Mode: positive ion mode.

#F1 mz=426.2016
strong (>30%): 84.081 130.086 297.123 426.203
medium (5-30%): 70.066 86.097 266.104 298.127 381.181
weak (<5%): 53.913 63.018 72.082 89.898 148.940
Ion C23H28N3O5+, likely [M+H]+ of C23H27N3O5; structure open. RT 2.2 min.
Fragment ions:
  426.203 C23H28N3O5+ precursor
  381.181 C22H25N2O4+ (loss of CH3NO)
  297.123 C17H17N2O3+ (loss of C6H11NO2)
  130.086 C6H12NO2+
  86.097 C5H12N+
  84.081 C5H10N+
  72.082 C4H10N+
  70.066 C4H8N+

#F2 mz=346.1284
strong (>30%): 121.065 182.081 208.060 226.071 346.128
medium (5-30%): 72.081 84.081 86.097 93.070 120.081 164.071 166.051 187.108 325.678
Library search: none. No formula scored well. Low-mass fragments fit 121.065 C8H9O+, 120.081 C8H10N+, 93.070 C7H9+, 86.097 C5H12N+, 84.081 C5H10N+. RT 2.2 min.

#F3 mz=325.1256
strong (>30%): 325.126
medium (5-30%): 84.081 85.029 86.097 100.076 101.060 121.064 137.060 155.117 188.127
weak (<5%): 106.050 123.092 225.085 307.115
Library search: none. Ranked ion formulas (unconfirmed): C12H17N6O5+ 0.84. The first would be C12H16N6O5 as [M+H]+. Under C12H17N6O5+: fragment formulas: 307.115 C12H15N6O4+, 155.117 C8H15N2O+, 137.060 C8H9O2+, 123.092 C7H11N2+, 121.064 C8H9O+, 106.050 C3H8NO3+, 101.060 C5H9O2+, 100.076 C5H10NO+, 86.097 C5H12N+, 85.029 C4H5O2+, 84.081 C5H10N+. Precursor loses H2O to 307.115. RT 2.2 min.

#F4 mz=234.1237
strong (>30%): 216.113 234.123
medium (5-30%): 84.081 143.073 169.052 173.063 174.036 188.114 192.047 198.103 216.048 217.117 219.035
Tentative composition C12H16N3O2+. RT 2.3 min.
Fragment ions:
  234.123 C12H16N3O2+ precursor
  216.113 C12H14N3O+ (loss of H2O)
  198.103 C12H12N3+ (loss of 2 H2O)
  169.052 C11H7NO+•
  84.081 C5H10N+ (loss of C7H6N2O2)

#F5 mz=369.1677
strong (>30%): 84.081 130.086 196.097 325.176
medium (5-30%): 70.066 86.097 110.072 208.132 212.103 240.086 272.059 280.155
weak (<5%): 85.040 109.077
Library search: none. No formula scored well. Low-mass fragments fit 130.086 C6H12NO2+, 110.072 C5H8N3+, 86.097 C5H12N+, 84.081 C5H10N+, 70.066 C4H8N+. RT 2.3 min.

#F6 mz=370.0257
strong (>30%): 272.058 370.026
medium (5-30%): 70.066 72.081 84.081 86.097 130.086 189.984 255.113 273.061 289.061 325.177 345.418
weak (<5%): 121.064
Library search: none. Ranked ion formulas (unconfirmed): C14H13ClN3O5S+ 0.55; C11H16NO9S2+ 0.42. The first would be C14H12ClN3O5S as [M+H]+. Under C14H13ClN3O5S+: fragment formulas: 272.058 C14H11ClN3O+, 189.984 C5H5ClN3OS+, 121.064 C8H9O+, 70.066 C4H8N+. RT 2.4 min.

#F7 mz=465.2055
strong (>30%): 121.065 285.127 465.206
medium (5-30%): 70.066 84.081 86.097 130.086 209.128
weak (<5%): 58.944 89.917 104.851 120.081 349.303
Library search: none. Ranked ion formulas (unconfirmed): C23H33N2O6S+ 0.63. The first would be C23H32N2O6S as [M+H]+. Under C23H33N2O6S+: peaks explained: 285.127 C13H21N2O3S+, 209.128 C11H17N2O2+, 130.086 C6H12NO2+, 121.065 C8H9O+, 120.081 C8H10N+, 86.097 C5H12N+, 84.081 C5H10N+, 70.066 C4H8N+. RT 2.4 min.

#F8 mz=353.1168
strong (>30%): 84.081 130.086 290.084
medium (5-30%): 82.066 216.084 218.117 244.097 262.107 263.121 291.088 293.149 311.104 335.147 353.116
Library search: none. Ranked ion formulas (unconfirmed): C16H21N2O5S+ 0.45. Low-mass fragments fit 130.086 C6H12NO2+, 84.081 C5H10N+, 82.066 C5H8N+. RT 2.8 min.

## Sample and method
Source: Rattus norvegicus
Mass spectrometer: Q Exactive
Preparation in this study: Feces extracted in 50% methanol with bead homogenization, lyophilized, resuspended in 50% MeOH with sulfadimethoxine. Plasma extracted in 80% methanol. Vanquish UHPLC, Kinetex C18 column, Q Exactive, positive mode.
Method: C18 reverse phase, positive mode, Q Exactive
Time: time point 2
Treatment: prebiotic diet (GOS and polydextrose)
Extract: methanol-water methanol-water (1:1)
Latitude and longitude as deposited: 42.06 N, 87.67 W
Material: feces
Strain: Sprague Dawley
Dataset: ONR Primary - Stool and Plasma
Keywords: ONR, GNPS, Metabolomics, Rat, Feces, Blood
